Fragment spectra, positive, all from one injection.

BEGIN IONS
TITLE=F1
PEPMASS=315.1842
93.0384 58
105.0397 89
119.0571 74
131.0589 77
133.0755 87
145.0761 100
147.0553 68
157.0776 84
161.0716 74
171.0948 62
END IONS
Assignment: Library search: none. No formula scored well. Fragments with one fitting formula: 133.0755 C8H9N2+. Retention time: 32 s.

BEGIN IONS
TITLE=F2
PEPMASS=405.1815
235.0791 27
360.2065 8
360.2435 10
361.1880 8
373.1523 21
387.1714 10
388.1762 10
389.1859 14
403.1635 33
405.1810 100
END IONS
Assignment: Best ion formula, uncertain: C24H25N2O4+. Retention time: 45 s.

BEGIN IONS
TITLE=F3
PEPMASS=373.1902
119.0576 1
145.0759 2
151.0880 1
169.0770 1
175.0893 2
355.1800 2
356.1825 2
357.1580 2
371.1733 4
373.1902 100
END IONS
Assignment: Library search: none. No formula scored well. Mass differences fit H2O to 355.1800. Retention time: 35 s.

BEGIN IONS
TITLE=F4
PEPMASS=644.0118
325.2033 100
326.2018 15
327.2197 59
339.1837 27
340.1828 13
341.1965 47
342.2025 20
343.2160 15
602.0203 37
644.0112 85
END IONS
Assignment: Likely inorganic or metal-containing ion. A better scan would help confirm this. Retention time: 8 s.

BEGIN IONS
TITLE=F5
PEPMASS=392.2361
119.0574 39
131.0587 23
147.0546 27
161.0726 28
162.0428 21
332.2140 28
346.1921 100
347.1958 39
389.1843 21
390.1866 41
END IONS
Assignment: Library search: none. No formula scored well. Mass differences fit C2H4O2 to 332.2140. Retention time: 38 s.

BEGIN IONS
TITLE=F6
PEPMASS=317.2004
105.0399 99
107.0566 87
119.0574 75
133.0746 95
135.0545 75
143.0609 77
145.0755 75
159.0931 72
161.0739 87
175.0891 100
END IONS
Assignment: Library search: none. No formula scored well. Fragments with one fitting formula: 143.0609 C9H7N2+. Retention time: 40 s.

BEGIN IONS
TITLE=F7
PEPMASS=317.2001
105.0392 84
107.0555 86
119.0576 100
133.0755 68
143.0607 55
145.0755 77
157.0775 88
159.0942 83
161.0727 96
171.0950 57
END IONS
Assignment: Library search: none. No formula scored well. Fragments with one fitting formula: 143.0607 C9H7N2+, 133.0755 C8H9N2+. Retention time: 3 s.

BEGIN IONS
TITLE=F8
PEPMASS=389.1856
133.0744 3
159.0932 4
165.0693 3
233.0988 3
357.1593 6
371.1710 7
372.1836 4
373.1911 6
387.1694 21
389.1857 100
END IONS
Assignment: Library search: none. No formula scored well. Mass differences fit CH4O to 357.1593. Retention time: 32 s.

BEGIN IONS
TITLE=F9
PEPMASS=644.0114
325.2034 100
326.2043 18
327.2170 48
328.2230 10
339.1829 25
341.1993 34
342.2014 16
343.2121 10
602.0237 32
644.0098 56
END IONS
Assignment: Likely inorganic or metal-containing ion. A better scan would help confirm this. Retention time: 3 s.

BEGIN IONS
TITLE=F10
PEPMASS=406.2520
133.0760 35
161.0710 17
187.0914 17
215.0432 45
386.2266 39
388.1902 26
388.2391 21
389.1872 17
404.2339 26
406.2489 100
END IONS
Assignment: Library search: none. No formula scored well. Fragments with one fitting formula: 133.0760 C8H9N2+. Retention time: 21 s.

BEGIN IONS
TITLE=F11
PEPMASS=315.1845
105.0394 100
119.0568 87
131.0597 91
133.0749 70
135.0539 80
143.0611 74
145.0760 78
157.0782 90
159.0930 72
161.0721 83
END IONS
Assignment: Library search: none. No formula scored well. Retention time: 31 s.

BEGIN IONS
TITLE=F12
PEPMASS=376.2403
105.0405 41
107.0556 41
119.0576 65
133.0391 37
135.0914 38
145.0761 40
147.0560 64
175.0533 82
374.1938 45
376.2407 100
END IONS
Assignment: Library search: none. No formula scored well. Fragments with one fitting formula: 135.0914 C8H11N2+. Retention time: 30 s.

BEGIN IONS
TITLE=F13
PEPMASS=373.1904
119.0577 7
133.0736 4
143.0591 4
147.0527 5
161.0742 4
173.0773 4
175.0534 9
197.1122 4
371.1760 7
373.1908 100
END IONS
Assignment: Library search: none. No formula scored well. Retention time: 29 s.

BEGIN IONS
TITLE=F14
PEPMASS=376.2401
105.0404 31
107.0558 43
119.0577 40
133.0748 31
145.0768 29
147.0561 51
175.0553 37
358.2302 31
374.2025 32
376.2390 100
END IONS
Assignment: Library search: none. No formula scored well. Retention time: 27 s.

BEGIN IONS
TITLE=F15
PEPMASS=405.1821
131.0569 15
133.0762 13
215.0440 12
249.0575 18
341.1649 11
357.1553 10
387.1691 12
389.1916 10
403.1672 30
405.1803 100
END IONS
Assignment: Best ion formula, uncertain: C24H25N2O4+. A better scan would help confirm this. Retention time: 42 s.

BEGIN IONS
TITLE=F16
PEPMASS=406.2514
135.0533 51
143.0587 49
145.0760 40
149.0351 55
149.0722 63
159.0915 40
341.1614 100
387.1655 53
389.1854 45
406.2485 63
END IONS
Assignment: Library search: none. No formula scored well. Retention time: 34 s.

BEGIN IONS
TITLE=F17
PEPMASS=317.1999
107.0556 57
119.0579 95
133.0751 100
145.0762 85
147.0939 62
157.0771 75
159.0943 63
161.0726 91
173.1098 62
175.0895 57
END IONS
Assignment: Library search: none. No formula scored well. Retention time: 6 s.

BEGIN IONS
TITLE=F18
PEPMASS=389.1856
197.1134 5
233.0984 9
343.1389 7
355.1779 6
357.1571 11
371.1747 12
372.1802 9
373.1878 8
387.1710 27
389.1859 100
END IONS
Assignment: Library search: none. No formula scored well. Mass differences fit H2O to 371.1747. Retention time: 29 s.

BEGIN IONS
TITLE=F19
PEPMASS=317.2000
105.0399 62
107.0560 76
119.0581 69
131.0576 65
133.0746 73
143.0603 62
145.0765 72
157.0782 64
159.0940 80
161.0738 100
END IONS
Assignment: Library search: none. No formula scored well. Fragments with one fitting formula: 143.0603 C9H7N2+. Retention time: 35 s.

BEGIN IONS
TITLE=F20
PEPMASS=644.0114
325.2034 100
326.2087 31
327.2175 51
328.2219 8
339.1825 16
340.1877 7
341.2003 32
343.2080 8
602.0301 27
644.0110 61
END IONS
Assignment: Likely inorganic or metal-containing ion. A better scan would help confirm this. Retention time: 6 s.

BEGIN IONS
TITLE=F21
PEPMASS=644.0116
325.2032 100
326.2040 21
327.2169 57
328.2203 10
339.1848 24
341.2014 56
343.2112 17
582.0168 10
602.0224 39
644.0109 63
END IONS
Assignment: Likely inorganic or metal-containing ion. A better scan would help confirm this. Retention time: 1 s.

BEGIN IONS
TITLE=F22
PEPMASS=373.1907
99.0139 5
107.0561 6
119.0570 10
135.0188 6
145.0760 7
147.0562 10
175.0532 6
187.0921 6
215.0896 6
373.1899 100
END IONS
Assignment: Best ion formula, uncertain: C24H25N2O2+. Another ion of the same compound would help confirm this. Retention time: 30 s.

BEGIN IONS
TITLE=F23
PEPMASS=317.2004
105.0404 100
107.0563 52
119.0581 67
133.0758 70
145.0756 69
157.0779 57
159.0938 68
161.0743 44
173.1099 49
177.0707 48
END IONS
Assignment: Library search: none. Formula candidates: C14H29N4O2S+ (score 0.17, explains 47%). Fragments with one fitting formula: 133.0758 C8H9N2+. Retention time: 8 s.

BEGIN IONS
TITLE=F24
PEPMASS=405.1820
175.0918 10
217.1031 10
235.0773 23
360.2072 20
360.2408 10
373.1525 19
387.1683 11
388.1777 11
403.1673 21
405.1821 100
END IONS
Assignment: Best ion formula, uncertain: C24H25N2O4+. A better scan would help confirm this. Retention time: 44 s.

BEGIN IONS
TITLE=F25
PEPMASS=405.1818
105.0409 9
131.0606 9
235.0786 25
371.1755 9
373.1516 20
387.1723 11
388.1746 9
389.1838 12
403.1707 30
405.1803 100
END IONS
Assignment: Best ion formula, uncertain: C24H25N2O4+. A better scan would help confirm this. Retention time: 46 s.

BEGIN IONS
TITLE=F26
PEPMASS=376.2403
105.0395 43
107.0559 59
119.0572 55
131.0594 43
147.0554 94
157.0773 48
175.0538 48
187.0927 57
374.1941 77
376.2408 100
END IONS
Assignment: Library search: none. No formula scored well. Retention time: 32 s.

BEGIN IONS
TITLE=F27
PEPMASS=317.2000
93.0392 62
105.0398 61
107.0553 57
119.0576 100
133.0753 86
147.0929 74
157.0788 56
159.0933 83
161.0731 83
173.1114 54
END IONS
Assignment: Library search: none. No formula scored well. Retention time: 2 s.

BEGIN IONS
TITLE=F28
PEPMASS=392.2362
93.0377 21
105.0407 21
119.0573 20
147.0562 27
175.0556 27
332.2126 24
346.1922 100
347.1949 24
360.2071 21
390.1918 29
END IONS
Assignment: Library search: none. No formula scored well. Retention time: 36 s.

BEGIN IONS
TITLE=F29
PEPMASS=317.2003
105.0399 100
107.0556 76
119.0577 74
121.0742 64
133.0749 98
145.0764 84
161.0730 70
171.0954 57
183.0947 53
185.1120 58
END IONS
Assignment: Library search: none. No formula scored well. Retention time: 26 s.

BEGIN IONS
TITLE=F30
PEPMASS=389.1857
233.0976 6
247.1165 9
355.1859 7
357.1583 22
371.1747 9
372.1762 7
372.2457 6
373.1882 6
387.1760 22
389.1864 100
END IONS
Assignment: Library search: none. No formula scored well. Mass differences fit H2O to 371.1747, CH4O to 357.1583. Retention time: 27 s.

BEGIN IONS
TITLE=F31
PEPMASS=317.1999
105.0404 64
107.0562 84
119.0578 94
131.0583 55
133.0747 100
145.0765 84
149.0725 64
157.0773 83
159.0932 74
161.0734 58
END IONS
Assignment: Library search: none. No formula scored well. Retention time: 48 s.

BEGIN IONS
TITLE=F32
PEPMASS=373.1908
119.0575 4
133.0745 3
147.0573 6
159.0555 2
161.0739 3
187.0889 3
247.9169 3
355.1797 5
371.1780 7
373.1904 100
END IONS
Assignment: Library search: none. No formula scored well. Mass differences fit H2O to 355.1797. Retention time: 33 s.

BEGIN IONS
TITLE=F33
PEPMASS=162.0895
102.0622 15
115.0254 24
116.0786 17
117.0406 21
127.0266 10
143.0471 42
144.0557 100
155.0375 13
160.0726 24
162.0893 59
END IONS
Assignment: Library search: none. No formula scored well. Retention time: 20 s.

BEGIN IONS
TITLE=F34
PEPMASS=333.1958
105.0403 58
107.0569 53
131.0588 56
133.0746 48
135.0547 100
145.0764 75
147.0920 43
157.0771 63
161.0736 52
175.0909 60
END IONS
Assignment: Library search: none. No formula scored well. Fragments with one fitting formula: 147.0920 C9H11N2+. Retention time: 23 s.

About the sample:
Species: Sarcophyton trocheliophorum
Acquired on: maXis
Study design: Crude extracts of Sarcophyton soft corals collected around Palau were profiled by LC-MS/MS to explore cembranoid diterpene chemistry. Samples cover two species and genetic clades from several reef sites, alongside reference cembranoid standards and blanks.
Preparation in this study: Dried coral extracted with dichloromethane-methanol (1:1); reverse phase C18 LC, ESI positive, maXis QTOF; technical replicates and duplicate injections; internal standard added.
Extract: dichloromethane-methanol (1:1)
Method: C18 reverse phase, ESI positive, maXis
Latitude and longitude as deposited: 7.31 N, 134.52 E
Material: soft coral crude extract
Setting: KB Channel
Project: Sarcophyton coral samples from Palau
MassIVE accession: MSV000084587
